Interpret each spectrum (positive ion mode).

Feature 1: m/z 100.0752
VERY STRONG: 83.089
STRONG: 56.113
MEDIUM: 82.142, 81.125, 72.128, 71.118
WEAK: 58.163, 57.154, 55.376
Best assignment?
Best ion formula, uncertain: C5H10NO+. This scan alone may not settle the call. Much of the strong signal is not assigned to this ion. It comes off at 8.6 min.

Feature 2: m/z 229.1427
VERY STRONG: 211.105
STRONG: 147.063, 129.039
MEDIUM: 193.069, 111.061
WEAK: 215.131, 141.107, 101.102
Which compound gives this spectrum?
Composition C12H21O4+; not identified further. This scan alone may not settle the call. Much of the strong signal is not assigned to this ion. It comes off at 7.6 min.

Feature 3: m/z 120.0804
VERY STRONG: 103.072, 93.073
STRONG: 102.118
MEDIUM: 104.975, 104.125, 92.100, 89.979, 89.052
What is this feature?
Best ion formula, uncertain: C8H10N+. This scan alone may not settle the call. Much of the strong signal is not assigned to this ion. It comes off at 7.8 min.

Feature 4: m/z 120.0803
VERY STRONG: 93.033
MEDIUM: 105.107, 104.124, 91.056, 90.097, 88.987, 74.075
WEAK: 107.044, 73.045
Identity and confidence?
Best ion formula, uncertain: C8H10N+. This scan alone may not settle the call. Much of the strong signal is not assigned to this ion. It comes off at 8.4 min.

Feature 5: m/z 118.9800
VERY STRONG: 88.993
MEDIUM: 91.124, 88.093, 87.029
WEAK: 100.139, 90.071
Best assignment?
Likely inorganic or metal-containing ion. This scan alone may not settle the call. It comes off at 8.6 min.

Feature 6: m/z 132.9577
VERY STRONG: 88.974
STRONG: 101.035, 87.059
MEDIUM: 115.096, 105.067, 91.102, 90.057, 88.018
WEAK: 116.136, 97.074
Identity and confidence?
Likely inorganic or metal-containing ion. This scan alone may not settle the call. It comes off at 8.3 min.

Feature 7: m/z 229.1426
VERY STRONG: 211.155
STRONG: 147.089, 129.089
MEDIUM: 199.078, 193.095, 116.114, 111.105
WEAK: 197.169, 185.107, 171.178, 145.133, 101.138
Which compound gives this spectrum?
Best ion formula, uncertain: C12H21O4+. This scan alone may not settle the call. Much of the strong signal is not assigned to this ion. It comes off at 8.7 min.

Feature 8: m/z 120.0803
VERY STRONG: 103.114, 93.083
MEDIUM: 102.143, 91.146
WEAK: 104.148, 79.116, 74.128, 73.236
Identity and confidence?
Best ion formula, uncertain: C8H10N+. This scan alone may not settle the call. Much of the strong signal is not assigned to this ion. It comes off at 8.0 min.

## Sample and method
Organism or sample type: Homo sapiens
Mass spectrometer: LTQ Orbitrap Velos (Thermo Scientific)
Material: maternal plasma
Dataset: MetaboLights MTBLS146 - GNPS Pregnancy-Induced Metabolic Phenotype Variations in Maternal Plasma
Keywords: Homo sapiens
